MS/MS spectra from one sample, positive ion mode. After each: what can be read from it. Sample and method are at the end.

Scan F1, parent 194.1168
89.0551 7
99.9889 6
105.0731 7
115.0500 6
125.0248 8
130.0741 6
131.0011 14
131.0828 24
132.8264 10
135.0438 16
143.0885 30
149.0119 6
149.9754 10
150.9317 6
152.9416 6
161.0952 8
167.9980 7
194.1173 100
Ion formula probably C11H16NO2+. Retention 5.4 min.

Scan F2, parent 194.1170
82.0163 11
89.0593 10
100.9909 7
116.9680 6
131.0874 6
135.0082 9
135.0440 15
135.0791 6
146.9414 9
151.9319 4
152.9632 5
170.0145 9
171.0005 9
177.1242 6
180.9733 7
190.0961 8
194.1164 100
Ion formula probably C11H16NO2+. Retention 5.5 min.

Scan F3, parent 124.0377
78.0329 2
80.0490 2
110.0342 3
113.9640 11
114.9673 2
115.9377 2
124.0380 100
Mass differences fit CH2O2 to 78.0329. Formula: undetermined. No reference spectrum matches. Retention 5.5 min.

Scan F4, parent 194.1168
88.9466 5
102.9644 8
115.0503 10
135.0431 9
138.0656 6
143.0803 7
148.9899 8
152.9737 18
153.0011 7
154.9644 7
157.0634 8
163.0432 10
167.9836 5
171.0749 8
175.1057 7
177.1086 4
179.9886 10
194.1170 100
Ion formula probably C11H16NO2+. This scan alone may not settle the call. Retention 5.5 min.

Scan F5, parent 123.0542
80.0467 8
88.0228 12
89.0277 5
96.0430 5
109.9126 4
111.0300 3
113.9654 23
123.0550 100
Ion formula probably C6H7N2O+. This scan alone may not settle the call. Retention 5.5 min.

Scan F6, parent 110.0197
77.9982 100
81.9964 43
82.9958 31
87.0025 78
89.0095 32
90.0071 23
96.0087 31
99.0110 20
Reads as magnesium adduct ion (MgC2H7O2Na+). This scan alone may not settle the call. (p = 0.80). Retention 5.7 min.

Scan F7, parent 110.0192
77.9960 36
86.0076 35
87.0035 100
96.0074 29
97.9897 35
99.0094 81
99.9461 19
Reads as magnesium adduct ion (MgC2H7O2Na+). (p = 0.81). Retention 5.7 min.

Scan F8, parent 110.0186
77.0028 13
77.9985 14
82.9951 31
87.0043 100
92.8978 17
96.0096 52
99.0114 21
Reads as magnesium adduct ion (MgC2H7O2Na+). (p = 0.81). Retention 5.7 min.

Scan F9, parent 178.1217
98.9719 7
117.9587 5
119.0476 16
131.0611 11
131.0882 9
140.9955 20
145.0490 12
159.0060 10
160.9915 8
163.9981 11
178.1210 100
Ion formula probably C11H16NO+. This scan alone may not settle the call. Retention 5.9 min.

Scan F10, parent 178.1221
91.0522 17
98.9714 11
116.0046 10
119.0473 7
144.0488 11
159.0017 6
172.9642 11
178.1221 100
The ion is C11H16NO+. This scan alone may not settle the call. Retention 5.9 min.

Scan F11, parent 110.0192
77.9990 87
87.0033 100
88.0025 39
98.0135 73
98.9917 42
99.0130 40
Reads as magnesium adduct ion (MgC2H7O2Na+). This scan alone may not settle the call. (p = 0.79). Retention 6.0 min.

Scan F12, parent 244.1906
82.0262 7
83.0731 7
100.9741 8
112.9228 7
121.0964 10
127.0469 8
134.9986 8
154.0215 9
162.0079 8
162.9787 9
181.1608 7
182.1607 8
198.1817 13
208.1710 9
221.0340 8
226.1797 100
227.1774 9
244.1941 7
Ion C13H26NO3+, likely [M+H]+ of C13H25NO3; structure open. (p = 0.79). Retention 6.0 min.
Fragment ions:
- m/z 226.1797 C13H24NO2+ (loss of H2O)

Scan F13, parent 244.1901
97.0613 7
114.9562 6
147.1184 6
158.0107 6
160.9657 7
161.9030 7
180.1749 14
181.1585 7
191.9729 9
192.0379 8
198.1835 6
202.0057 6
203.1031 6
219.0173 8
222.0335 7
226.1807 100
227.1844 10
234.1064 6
Ion C13H26NO3+, likely [M+H]+ of C13H25NO3; structure open. (p = 0.84). Retention 6.0 min.
Fragment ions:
- m/z 180.1749 C12H22N+ (loss of CH2O2 + H2O)
- m/z 181.1585 C12H21O+ (loss of CH5NO2)
- m/z 198.1835 C12H24NO+ (loss of CH2O2)
- m/z 226.1807 C13H24NO2+ (loss of H2O)

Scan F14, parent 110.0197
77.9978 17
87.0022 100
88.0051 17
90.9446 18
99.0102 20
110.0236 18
Reads as magnesium adduct ion (MgC2H7O2Na+). This scan alone may not settle the call. (p = 0.73). Retention 6.0 min.

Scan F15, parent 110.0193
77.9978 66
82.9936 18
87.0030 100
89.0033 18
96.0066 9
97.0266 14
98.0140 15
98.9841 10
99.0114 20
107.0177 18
Reads as magnesium adduct ion (MgC2H7O2Na+). This scan alone may not settle the call. (p = 0.78). Retention 6.0 min.

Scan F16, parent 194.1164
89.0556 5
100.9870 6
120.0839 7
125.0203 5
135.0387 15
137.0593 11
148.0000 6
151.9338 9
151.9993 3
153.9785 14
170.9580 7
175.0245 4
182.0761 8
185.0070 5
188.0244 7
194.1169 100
Ion formula probably C11H16NO2+. This scan alone may not settle the call. Retention 6.0 min.

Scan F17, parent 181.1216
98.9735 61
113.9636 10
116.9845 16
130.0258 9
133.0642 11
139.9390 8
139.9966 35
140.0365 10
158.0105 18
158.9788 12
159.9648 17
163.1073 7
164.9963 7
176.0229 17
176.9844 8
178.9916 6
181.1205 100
The ion is C11H17O2+. This scan alone may not settle the call. Much of the strong signal is not assigned to this ion. Retention 6.1 min.

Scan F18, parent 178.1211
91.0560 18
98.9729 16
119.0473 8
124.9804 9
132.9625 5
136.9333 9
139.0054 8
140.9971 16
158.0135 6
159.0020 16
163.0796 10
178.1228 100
Ion formula probably C11H16NO+. This scan alone may not settle the call. Retention 6.1 min.

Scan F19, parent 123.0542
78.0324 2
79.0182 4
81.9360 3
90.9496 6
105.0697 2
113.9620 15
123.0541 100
Ion C6H7N2O+, likely [M+H]+ of C6H6N2O; structure open. Retention 6.1 min.

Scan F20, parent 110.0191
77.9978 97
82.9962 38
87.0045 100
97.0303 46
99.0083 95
Reads as magnesium adduct ion (MgC2H7O2Na+). This scan alone may not settle the call. (p = 0.79). Retention 6.1 min.

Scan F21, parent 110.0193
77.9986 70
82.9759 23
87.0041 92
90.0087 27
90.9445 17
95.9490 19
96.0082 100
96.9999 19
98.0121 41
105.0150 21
Reads as magnesium adduct ion (MgC2H7O2Na+). This scan alone may not settle the call. (p = 0.79). Retention 6.2 min.

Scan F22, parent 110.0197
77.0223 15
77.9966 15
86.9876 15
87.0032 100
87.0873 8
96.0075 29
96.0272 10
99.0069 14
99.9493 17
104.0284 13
Reads as magnesium adduct ion (MgC2H7O2Na+). This scan alone may not settle the call. (p = 0.76). Retention 6.2 min.

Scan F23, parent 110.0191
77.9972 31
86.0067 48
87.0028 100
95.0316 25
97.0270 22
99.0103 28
Reads as magnesium adduct ion (MgC2H7O2Na+). This scan alone may not settle the call. (p = 0.79). Retention 6.3 min.

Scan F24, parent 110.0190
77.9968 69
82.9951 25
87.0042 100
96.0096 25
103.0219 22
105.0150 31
Reads as magnesium adduct ion (MgC2H7O2Na+). This scan alone may not settle the call. (p = 0.79). Retention 6.3 min.

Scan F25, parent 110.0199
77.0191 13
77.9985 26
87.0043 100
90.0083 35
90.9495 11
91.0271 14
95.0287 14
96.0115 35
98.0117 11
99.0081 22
Reads as magnesium adduct ion (MgC2H7O2Na+). This scan alone may not settle the call. (p = 0.74). Retention 6.4 min.

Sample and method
Sample origin: Mus musculus
MS platform: maXis
Health: autism spectrum disorder model
Study: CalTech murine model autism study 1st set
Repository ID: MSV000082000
